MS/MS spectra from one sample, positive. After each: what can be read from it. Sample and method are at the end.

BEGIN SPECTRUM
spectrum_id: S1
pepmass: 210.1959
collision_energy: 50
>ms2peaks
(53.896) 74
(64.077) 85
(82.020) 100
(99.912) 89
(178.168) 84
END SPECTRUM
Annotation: Tentative composition C12H24N3+. This scan alone may not settle the call. Some main peaks are unassigned, so the spectrum may be mixed. RT 9.0 min.

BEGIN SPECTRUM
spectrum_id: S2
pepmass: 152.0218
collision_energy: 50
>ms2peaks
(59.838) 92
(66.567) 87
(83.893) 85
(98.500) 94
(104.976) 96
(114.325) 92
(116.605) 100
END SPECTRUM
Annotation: Composition C4H7KN3O+; not identified further. Another ion of the same compound would help confirm this. Some main peaks are unassigned, so the spectrum may be mixed. RT 9.0 min.

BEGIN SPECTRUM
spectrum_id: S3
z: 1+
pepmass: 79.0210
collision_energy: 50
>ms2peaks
(61.010) 13 <C2H5S+ (loss of H2O)>
(67.383) 11
(79.021) 100 <C2H7OS+ (precursor)>
END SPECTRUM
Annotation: Ion C2H7OS+, likely [M+H]+ of C2H6OS; structure open. This scan alone may not settle the call. Estimated probability 0.78. RT 9.0 min.
Ranked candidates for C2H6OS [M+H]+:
Dimethyl sulfoxide, C[S+](C)[O-] (0.33)
2-Mercaptoethanol, OCCS (0.07)
1-sulfanylethanol, CC(O)S (0.06)
none of these (0.54)

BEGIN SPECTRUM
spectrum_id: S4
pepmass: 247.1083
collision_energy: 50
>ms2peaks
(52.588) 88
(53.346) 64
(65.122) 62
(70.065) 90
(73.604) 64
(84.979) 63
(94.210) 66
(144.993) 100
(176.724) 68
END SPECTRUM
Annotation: Tentative composition C8H20N2NaO3S+. Another ion of the same compound would help confirm this. Some main peaks are unassigned, so the spectrum may be mixed. RT 9.0 min.

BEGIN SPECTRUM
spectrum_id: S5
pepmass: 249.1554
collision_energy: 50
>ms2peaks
(83.123) 20
(118.086) 100 <C5H12NO2+>
(240.499) 22
END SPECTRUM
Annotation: Tentative composition C9H21N4O4+. Class: Carboxylic acids and derivatives. This scan alone may not settle the call. Estimated probability 0.87. RT 9.0 min.

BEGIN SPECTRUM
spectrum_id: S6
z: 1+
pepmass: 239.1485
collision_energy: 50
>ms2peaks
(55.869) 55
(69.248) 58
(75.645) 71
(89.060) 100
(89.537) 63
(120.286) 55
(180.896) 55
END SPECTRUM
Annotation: Composition C10H23O6+; not identified further. This scan alone may not settle the call. Some main peaks are unassigned, so the spectrum may be mixed. RT 9.0 min.

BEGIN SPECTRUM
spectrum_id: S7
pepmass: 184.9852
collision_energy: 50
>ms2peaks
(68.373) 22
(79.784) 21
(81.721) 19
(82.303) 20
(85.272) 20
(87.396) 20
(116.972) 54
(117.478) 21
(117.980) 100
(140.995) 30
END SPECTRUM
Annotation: Likely inorganic or metal-containing ion. This scan alone may not settle the call. Estimated probability 0.78. RT 9.0 min.

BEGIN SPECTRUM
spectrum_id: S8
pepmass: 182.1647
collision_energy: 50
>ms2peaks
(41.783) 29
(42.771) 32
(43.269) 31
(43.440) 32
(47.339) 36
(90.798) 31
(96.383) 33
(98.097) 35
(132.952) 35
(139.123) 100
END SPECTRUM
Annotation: Ion C10H20N3+, likely [M+H]+ of C10H19N3; structure open. Some main peaks are unassigned, so the spectrum may be mixed. RT 9.0 min.

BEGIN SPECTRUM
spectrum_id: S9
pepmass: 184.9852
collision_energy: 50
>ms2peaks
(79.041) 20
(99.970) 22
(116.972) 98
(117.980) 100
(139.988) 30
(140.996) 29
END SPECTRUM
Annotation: Likely inorganic or metal-containing ion. Estimated probability 0.80. RT 9.0 min.

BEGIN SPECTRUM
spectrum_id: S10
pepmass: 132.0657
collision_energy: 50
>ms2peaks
(43.029) 9
(44.049) 70 <C2H6N+ (loss of C3H4O3)>
(87.055) 5
(90.055) 100 <C3H8NO2+ (loss of C2H2O)>
END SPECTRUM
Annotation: Ion C5H10NO3+, likely [M+H]+ of C5H9NO3; structure open. This scan alone may not settle the call. Estimated probability 0.79. The spectrum may be mixed. RT 9.0 min.
Ranked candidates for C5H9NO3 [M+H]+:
N-acetylalanine, CC(=O)NC(C)C(=O)O (0.44)
none of these (0.56)

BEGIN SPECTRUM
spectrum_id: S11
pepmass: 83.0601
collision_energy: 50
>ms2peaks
(42.034) 100 <C2H4N+ (loss of C2H3N)>
(83.060) 25 <C4H7N2+ (precursor)>
END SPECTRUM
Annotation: Composition C4H7N2+; not identified further. This scan alone may not settle the call. Estimated probability 0.98. RT 9.0 min.

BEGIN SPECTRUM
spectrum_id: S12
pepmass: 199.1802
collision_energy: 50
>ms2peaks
(51.063) 22
(65.996) 25
(74.096) 100 <C4H12N+>
(92.041) 24
(172.798) 24
END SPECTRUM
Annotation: Tentative composition C11H23N2O+. Estimated probability 0.54. RT 9.0 min.
Ranked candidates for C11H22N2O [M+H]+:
1-butyl-3-cyclohexylurea, CCCCNC(=O)NC1CCCCC1 (0.10)
none of these (0.90)

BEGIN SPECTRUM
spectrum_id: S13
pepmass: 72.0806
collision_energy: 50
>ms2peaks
(44.049) 16 <C2H6N+ (loss of C2H4)>
(48.488) 6
(50.957) 7
(55.054) 34 <C4H7+ (loss of NH3)>
(72.081) 100 <C4H10N+ (precursor)>
END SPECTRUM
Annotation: Ion C4H10N+, likely [M+H]+ of C4H9N; structure open. Estimated probability 0.85. RT 9.0 min.
Ranked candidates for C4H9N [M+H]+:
Pyrrolidine, C1CCNC1 (0.18)
none of these (0.82)

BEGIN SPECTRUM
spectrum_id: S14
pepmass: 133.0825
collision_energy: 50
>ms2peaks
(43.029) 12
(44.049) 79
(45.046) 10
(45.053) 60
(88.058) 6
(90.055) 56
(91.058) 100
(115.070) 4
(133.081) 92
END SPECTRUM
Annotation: By mass alone: 90.055 C3H8NO2+. No formula scored well. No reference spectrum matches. RT 9.0 min.

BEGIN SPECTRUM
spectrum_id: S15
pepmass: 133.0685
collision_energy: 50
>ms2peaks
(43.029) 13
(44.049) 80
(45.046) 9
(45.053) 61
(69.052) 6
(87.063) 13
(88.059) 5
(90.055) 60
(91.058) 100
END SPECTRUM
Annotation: Composition C5H10NO3+; not identified further. The selected precursor is its M+1 isotope peak. The spectrum may be mixed. RT 9.0 min.

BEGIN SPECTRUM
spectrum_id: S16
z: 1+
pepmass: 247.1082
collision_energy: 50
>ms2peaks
(70.065) 61 <C4H8N+>
(74.024) 38 <C2H4NO2+>
(86.097) 100 <C5H12N+>
(106.074) 34
(142.853) 32
(175.119) 28
END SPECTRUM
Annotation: Ion C8H20N2NaO3S+, likely [M+Na]+ of C8H20N2O3S; structure open. Another ion of the same compound would help confirm this. Estimated probability 0.77. The spectrum may be mixed. RT 9.0 min.

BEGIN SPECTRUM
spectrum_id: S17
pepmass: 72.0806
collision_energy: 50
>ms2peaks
(41.319) 6
(44.049) 16 <C2H6N+ (loss of C2H4)>
(55.054) 26 <C4H7+ (loss of NH3)>
(59.851) 7
(65.945) 7
(66.981) 7
(72.081) 100 <C4H10N+ (precursor)>
END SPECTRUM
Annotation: Ion C4H10N+, likely [M+H]+ of C4H9N; structure open. Estimated probability 0.84. RT 9.0 min.
Ranked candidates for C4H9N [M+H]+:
Pyrrolidine, C1CCNC1 (0.18)
none of these (0.82)

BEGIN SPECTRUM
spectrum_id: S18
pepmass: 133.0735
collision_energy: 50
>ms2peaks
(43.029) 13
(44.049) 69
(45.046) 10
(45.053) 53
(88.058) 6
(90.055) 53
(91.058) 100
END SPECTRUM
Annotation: By mass alone: 90.055 C3H8NO2+, 44.049 C2H6N+. No formula scored well. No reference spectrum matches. The spectrum may be mixed. RT 9.0 min.

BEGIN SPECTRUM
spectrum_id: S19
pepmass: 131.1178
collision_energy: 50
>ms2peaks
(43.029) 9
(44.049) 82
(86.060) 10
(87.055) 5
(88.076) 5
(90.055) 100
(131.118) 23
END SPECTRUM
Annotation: Composition C6H15N2O+; not identified further. RT 9.0 min.

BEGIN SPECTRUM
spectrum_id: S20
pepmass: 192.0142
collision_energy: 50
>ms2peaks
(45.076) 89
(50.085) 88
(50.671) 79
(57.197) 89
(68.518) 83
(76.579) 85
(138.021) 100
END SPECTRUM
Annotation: Tentative composition C4H8KN3NaO2+. Another ion of the same compound would help confirm this. Some main peaks are unassigned, so the spectrum may be mixed. RT 9.0 min.

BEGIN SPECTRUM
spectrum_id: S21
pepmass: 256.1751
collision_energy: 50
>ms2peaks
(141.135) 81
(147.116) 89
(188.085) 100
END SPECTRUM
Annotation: Tentative composition C10H26NO6+. Another ion of the same compound would help confirm this. RT 9.0 min.

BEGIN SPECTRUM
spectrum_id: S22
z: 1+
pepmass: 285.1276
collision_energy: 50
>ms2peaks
(136.048) 100 <C4H7N3NaO+>
(154.059) 46 <C4H9N3NaO2+>
END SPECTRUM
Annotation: Tentative composition C8H18N6NaO4+. Estimated probability 0.65. RT 9.0 min.
Ranked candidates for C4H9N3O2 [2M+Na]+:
3-Guanidinopropionic acid, NC(N)=NCCC(=O)O (0.23)
none of these (0.77)

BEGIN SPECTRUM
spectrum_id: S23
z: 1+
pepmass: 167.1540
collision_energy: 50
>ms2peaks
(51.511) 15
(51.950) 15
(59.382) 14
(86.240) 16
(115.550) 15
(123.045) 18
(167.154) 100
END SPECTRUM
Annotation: Tentative composition C10H19N2+. Another ion of the same compound would help confirm this. RT 9.0 min.

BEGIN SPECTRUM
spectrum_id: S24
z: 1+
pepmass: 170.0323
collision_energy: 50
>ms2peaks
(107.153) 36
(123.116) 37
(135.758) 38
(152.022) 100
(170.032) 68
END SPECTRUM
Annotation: Composition C4H9KN3O2+; not identified further. Another ion of the same compound would help confirm this. RT 9.0 min.

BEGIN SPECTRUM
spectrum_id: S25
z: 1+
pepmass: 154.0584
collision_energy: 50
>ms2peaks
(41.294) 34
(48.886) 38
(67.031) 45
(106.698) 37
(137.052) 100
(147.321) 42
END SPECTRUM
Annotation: Composition C4H9N3NaO2+; not identified further. Another ion of the same compound would help confirm this. Some main peaks are unassigned, so the spectrum may be mixed. RT 8.9 min.

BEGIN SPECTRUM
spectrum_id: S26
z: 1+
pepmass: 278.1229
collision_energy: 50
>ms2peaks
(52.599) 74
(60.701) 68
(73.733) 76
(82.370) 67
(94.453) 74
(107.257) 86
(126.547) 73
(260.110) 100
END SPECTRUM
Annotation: Tentative composition C11H20NO7+. This scan alone may not settle the call. Some main peaks are unassigned, so the spectrum may be mixed. RT 8.9 min.

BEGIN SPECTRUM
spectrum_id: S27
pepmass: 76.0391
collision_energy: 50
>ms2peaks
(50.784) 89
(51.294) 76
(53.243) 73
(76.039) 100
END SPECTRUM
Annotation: Tentative composition C2H6NO2+. This scan alone may not settle the call. Some main peaks are unassigned, so the spectrum may be mixed. RT 9.0 min.

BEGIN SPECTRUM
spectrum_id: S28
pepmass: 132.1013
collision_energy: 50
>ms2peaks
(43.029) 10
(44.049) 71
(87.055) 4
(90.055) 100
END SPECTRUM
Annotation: Neutral losses: C3H6 to 90.055. By mass alone: 90.055 C3H8NO2+, 44.049 C2H6N+. No formula scored well. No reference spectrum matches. The spectrum may be mixed. RT 9.0 min.

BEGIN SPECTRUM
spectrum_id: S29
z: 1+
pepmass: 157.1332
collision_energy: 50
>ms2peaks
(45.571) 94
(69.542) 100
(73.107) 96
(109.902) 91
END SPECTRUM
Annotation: Tentative composition C8H17N2O+. This scan alone may not settle the call. Some main peaks are unassigned, so the spectrum may be mixed. RT 9.0 min.

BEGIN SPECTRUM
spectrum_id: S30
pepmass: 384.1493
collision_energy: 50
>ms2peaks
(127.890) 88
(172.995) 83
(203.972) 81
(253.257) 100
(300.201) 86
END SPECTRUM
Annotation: Composition C14H26NO11+; not identified further. This scan alone may not settle the call. Some main peaks are unassigned, so the spectrum may be mixed. RT 9.0 min.

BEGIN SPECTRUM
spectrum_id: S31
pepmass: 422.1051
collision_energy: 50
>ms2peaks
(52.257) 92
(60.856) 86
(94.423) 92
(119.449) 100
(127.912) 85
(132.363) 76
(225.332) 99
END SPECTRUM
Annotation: Tentative composition C14H25KNO11+. Another ion of the same compound would help confirm this. Some main peaks are unassigned, so the spectrum may be mixed. RT 9.0 min.

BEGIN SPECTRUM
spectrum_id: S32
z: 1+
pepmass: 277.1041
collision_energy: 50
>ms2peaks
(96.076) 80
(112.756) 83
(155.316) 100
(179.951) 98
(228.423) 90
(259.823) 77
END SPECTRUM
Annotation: Tentative composition C10H22KO6+. Another ion of the same compound would help confirm this. Some main peaks are unassigned, so the spectrum may be mixed. RT 9.0 min.

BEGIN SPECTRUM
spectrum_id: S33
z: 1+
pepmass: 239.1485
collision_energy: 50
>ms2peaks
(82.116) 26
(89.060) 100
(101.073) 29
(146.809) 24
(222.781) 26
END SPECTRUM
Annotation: Ion C10H23O6+, likely [M+H]+ of C10H22O6; structure open. Some main peaks are unassigned, so the spectrum may be mixed. RT 9.0 min.

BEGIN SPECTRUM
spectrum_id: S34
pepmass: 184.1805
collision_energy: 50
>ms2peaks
(56.197) 36
(58.787) 33
(72.081) 100 <C4H10N+>
(75.761) 31
(80.394) 29
(108.403) 28
(113.108) 97 <C6H13N2+ (loss of C4H9N)>
(124.780) 29
END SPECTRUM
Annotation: Composition C10H22N3+; not identified further. Estimated probability 1.00. RT 9.0 min.

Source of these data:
Mass spectrometer: Thermo Orbitrap Exploris 240
Run type: pooled QC
Sample metadata: material: Red blood cells; chromatography: HILIC; Atlantis Premier BEH Z-HILIC (100 x 2.1mm, 1.7um)
Study: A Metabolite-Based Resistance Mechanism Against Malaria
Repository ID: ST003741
